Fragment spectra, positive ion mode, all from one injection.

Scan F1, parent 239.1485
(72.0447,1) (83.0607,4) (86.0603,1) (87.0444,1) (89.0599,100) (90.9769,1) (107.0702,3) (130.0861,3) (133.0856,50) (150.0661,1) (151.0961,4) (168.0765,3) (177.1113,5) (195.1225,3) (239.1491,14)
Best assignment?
Main product ions: 133.0856 C6H13O3+, 89.0599 C4H9O2+. [M+H]+ of C10H22O6, probably pentaethylene glycol, OCCOCCOCCOCCOCCO. Likely class: Organooxygen compounds. It comes off at 1308 s.
Chance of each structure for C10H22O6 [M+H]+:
- pentaethylene glycol, OCCOCCOCCOCCOCCO, p=90%
- not listed, p=10%

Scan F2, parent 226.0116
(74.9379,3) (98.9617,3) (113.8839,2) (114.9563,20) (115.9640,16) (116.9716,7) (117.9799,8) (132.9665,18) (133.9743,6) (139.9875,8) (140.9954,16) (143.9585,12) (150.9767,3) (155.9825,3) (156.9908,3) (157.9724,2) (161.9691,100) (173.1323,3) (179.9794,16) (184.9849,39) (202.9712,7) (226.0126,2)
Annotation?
Likely inorganic or metal-containing ion. It comes off at 1316 s.

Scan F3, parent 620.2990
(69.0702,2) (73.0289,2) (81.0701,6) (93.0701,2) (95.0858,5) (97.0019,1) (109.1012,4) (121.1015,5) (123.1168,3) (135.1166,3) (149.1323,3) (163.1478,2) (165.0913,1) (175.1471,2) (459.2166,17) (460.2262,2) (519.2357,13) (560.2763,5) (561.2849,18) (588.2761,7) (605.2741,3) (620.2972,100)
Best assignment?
By mass alone: 121.1015 C9H13+, 95.0858 C7H11+, 81.0701 C6H9+. It comes off at 1277 s.

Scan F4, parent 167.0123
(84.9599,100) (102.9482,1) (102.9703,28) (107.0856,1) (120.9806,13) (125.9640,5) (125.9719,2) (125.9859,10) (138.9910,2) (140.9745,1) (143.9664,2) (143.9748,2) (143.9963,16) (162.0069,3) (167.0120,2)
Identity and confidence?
Likely inorganic or metal-containing ion. It comes off at 1349 s.

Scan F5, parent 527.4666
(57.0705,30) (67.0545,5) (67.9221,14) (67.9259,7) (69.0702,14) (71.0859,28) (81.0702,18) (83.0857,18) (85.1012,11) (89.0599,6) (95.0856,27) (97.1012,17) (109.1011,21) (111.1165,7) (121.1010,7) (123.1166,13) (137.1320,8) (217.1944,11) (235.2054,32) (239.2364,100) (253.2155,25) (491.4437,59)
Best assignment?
Main product ions: 491.4437 C32H59O3+, 239.2364 C16H31O+, 235.2054 C16H27O+. Ion C32H63O5+, likely [M+H]+ of C32H62O5; structure open. It comes off at 1288 s.

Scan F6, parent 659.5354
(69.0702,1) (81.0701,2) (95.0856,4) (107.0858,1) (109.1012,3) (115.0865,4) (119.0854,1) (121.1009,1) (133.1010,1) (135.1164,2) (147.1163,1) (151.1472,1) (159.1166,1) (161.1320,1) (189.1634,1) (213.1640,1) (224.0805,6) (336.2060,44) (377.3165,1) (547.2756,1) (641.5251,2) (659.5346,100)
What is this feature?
By mass alone: 115.0865 C5H11N2O+, 109.1012 C8H13+, 95.0856 C7H11+. Ranked ion formulas (unconfirmed): C43H72NaO3+ (score 0.25, explains 87%). It comes off at 1294 s.

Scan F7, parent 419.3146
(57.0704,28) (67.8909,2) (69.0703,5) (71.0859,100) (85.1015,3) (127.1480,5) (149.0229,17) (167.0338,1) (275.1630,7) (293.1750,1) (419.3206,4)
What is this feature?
Peaks explained: 275.1630 C17H23O3+, 149.0229 C8H5O3+, 127.1480 C9H19+, 71.0859 C5H11+, 69.0703 C5H9+, 57.0704 C4H9+. Tentatively Diisononyl phthalate, CC(C)CCCCCCOC(=O)c1ccccc1C(=O)OCCCCCCC(C)C or a related isomer (C26H42O4, [M+H]+). Likely class: Benzene and substituted derivatives. It comes off at 1303 s.
Chance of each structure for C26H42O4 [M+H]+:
- Diisononyl phthalate, CC(C)CCCCCCOC(=O)c1ccccc1C(=O)OCCCCCCC(C)C, p=57%
- Bis(3,5,5-trimethylhexyl) phthalate, CC(CCOC(=O)c1ccccc1C(=O)OCCC(C)CC(C)(C)C)CC(C)(C)C, p=7%
- CC(C)CCCCCCCOC(=O)c1ccccc1C(=O)OCCCCCC(C)C, p=5%
- bis(2,6-dimethylheptyl) benzene-1,2-dicarboxylate, CC(C)CCCC(C)COC(=O)c1ccccc1C(=O)OCC(C)CCCC(C)C, p=3%
- not listed, p=28%

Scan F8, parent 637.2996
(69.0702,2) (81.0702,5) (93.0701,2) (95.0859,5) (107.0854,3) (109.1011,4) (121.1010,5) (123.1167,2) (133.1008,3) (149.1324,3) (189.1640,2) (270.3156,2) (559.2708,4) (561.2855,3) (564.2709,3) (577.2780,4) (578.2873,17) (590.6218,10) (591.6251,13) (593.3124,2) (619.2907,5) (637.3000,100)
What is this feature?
Mass differences fit H2O to 619.2907, C2H4O2 to 577.2780. Ion C37H41N4O6+, likely [M+H]+ of C37H40N4O6; structure open. Likely class: Tetrapyrroles and derivatives. A better scan would help confirm this. It comes off at 1278 s.

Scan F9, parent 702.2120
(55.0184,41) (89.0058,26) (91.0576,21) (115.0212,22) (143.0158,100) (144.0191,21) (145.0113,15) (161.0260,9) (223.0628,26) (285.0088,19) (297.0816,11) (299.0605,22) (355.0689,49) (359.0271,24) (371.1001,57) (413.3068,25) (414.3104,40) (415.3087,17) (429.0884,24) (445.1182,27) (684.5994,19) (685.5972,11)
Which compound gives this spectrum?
Not annotated. It comes off at 1288 s.

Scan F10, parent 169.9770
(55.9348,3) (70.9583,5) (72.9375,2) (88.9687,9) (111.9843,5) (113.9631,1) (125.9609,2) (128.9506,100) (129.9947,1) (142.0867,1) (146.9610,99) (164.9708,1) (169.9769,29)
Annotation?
Likely inorganic or metal-containing ion. It comes off at 1328 s.

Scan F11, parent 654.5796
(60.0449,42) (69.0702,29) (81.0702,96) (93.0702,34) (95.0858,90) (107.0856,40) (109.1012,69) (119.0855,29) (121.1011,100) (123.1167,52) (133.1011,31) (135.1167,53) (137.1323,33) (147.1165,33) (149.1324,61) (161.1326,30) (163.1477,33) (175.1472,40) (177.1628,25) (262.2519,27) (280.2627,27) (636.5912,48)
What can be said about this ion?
Fragment formulas: 121.1011 C9H13+, 95.0858 C7H11+, 81.0702 C6H9+. Ion formula probably C43H76NO3+. It comes off at 1280 s.

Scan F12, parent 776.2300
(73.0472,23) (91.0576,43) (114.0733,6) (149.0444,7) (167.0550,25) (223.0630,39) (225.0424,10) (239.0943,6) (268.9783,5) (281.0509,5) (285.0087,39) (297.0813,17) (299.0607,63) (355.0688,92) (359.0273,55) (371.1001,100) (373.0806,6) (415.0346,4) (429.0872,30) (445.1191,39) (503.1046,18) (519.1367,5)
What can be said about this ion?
Likely siloxane background ion. It comes off at 1274 s.

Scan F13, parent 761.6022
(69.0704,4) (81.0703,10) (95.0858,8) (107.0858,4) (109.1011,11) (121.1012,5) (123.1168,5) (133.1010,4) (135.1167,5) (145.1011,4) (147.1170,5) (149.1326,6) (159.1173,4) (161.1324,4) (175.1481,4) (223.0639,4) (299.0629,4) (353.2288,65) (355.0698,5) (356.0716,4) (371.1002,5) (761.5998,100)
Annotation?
By mass alone: 109.1011 C8H13+, 95.0858 C7H11+, 81.0703 C6H9+. It comes off at 1289 s.

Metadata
Sample origin: Solanum
Mass spectrometer: Q Exactive Plus
Preparation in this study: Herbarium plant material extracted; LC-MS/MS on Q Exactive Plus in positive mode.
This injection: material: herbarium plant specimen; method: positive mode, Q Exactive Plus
Study: RFA Herbarium Solanum samples 2018
